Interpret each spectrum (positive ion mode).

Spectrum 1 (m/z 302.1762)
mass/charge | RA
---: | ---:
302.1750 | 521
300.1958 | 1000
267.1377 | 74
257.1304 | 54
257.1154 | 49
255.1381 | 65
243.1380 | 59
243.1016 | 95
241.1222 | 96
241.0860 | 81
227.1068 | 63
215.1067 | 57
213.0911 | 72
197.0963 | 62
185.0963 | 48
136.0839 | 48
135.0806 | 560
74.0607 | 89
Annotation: Ion C18H24NO3+, likely [M+NH4]+ of C18H20O3; structure open. tR 5.9 min.

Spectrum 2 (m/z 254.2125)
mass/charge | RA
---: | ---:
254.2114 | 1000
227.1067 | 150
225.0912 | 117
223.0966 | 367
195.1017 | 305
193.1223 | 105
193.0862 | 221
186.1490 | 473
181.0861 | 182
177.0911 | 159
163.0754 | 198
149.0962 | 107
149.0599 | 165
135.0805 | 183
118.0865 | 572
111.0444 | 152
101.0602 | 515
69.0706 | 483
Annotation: Composition C15H28NO2+; not identified further. tR 6.0 min.

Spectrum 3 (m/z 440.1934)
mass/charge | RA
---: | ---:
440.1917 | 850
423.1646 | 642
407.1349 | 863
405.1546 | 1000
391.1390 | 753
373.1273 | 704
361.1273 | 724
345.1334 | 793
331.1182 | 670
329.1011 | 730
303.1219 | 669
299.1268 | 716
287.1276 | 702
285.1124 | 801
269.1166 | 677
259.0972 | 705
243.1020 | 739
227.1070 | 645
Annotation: Ion formula probably C21H30NO9+. tR 6.0 min.
Peak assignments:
227.1070 = C15H15O2+
243.1020 = C15H15O3+
259.0972 = C15H15O4+
287.1276 = C17H19O4+
299.1268 = C18H19O4+
303.1219 = C17H19O5+
329.1011 = C18H17O6+
331.1182 = C18H19O6+
345.1334 = C19H21O6+
361.1273 = C19H21O7+
373.1273 = C20H21O7+
391.1390 = C20H23O8+
405.1546 = C21H25O8+
423.1646 = C21H27O9+
440.1917 = C21H30NO9+ (precursor)

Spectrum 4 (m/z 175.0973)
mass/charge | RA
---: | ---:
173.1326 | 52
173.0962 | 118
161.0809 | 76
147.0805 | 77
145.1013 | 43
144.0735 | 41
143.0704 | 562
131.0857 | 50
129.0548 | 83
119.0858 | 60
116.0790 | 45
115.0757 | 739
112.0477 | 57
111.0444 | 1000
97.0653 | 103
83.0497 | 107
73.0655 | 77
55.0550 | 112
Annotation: Likely Dimethyl adipate, COC(=O)CCCCC(=O)OC (C8H14O4, [M+H]+). Likely class: Fatty Acyls. tR 6.1 min.
Peak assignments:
55.0550 = C4H7+
73.0655 = C4H9O+
83.0497 = C5H7O+
97.0653 = C6H9O+
111.0444 = C6H7O2+
115.0757 = C6H11O2+ (*CCCCC(=O)OC)
129.0548 = C6H9O3+
143.0704 = C7H11O3+
161.0809 = C7H13O4+
Candidates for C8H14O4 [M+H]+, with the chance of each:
Dimethyl adipate, COC(=O)CCCCC(=O)OC (0.74)
not listed (0.26)

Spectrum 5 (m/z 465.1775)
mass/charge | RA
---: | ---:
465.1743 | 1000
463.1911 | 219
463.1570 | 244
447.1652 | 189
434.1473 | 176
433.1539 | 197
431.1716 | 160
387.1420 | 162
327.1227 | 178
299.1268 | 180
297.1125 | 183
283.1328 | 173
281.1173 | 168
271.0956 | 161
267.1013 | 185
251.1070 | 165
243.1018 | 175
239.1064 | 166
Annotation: Ion formula probably C23H29O10+. tR 6.0 min.
Peak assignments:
239.1064 = C16H15O2+
243.1018 = C15H15O3+
251.1070 = C17H15O2+
267.1013 = C17H15O3+
271.0956 = C16H15O4+
281.1173 = C18H17O3+
283.1328 = C18H19O3+
297.1125 = C18H17O4+
299.1268 = C18H19O4+
327.1227 = C19H19O5+
447.1652 = C23H27O9+
465.1743 = C23H29O10+ (precursor)

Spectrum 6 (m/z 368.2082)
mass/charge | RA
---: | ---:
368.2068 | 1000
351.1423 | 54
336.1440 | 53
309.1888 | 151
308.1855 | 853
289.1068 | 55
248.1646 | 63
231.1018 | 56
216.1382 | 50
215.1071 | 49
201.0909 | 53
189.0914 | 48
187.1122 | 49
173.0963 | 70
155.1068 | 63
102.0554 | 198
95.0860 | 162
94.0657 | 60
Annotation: Ion C19H30NO6+, likely [M+H]+ of C19H29NO6; structure open. tR 5.9 min.
Peak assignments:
94.0657 = C6H8N+
95.0860 = C7H11+
102.0554 = C4H8NO2+
155.1068 = C9H15O2+
173.0963 = C12H13O+
187.1122 = C13H15O+
189.0914 = C12H13O2+
201.0909 = C13H13O2+
216.1382 = C14H18NO+
248.1646 = C15H22NO2+
308.1855 = C17H26NO4+
368.2068 = C19H30NO6+ (precursor)

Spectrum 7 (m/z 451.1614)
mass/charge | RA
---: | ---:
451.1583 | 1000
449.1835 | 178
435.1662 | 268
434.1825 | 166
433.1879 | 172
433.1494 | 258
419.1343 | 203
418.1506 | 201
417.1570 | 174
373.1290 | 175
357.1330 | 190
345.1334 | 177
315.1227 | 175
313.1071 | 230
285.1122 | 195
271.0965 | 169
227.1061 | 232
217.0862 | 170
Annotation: Ion C22H27O10+, likely [M+H]+ of C22H26O10; structure open. tR 5.9 min.
Peak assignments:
217.0862 = C13H13O3+
227.1061 = C15H15O2+
271.0965 = C16H15O4+
285.1122 = C17H17O4+
313.1071 = C18H17O5+
315.1227 = C18H19O5+
345.1334 = C19H21O6+
357.1330 = C20H21O6+
373.1290 = C20H21O7+
419.1343 = C21H23O9+
433.1494 = C22H25O9+
451.1583 = C22H27O10+ (precursor)
Candidates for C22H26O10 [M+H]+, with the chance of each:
CC(=O)OC1C(C(C)(C)C)C23C(OC(=O)C2O)OC24C(=O)OC1C23CC1OC(=O)C(C)C14 (0.07)
CC(=O)OC1C2OC(=O)C(C)C2C23OC4OC(=O)C(O)C45C(C(C)(C)C)CC(OC2=O)C135 (0.04)
CC(=O)OC1C(=O)OC2OC34C(=O)OC5CC(C(C)(C)C)C21C53CC1OC(=O)C(C)C14O (0.03)
not listed (0.86)

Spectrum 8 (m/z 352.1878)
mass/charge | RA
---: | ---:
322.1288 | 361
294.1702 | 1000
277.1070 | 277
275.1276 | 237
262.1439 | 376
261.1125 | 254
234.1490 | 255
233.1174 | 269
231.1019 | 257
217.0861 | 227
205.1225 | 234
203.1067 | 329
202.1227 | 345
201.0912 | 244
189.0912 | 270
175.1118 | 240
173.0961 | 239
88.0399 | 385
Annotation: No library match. Formula candidates: C17H26N3O5+, score 0.38. Small ions: 88.0399 C3H6NO2+. tR 5.9 min.

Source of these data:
Listed for the study as a whole: Synechococcus, environmental samples
Mass spectrometer: Q Exactive HF-X
Preparation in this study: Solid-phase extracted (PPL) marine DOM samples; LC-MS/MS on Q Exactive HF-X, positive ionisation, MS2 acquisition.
Method: positive mode, MS2, Q Exactive HF-X
Title: DOM Interlab-LCMS 2021 - lab 18
